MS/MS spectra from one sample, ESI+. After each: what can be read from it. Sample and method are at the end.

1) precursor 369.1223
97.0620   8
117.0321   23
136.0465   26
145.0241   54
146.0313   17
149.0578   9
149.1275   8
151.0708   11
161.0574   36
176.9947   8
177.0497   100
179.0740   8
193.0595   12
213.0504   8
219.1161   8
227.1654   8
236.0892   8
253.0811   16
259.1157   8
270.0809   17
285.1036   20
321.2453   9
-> Candidate ion formulas, none certain: C15H21N4O5S+ (96% of fragment height). It comes off at 8.0 min.

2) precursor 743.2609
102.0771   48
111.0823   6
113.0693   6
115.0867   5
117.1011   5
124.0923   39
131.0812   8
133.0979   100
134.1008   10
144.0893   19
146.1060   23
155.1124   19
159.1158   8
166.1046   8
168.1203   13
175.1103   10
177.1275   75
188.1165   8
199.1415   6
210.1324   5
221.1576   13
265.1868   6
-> Low-mass fragments fit 117.1011 C5H13N2O+, 115.0867 C5H11N2O+, 111.0823 C7H11O+. It comes off at 6.4 min.

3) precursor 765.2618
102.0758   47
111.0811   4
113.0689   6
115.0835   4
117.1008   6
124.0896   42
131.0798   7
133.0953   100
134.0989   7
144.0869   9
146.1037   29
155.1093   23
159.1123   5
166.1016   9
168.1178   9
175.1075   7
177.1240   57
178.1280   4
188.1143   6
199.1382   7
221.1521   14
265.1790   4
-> Low-mass fragments fit 133.0953 C5H13N2O2+, 131.0798 C5H11N2O2+, 117.1008 C5H13N2O+. It comes off at 6.4 min.

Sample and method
Source: Homo sapiens
Instrument: maXis
Study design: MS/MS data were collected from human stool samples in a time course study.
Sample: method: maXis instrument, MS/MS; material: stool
Data set: Human Stool Study from Human Stool
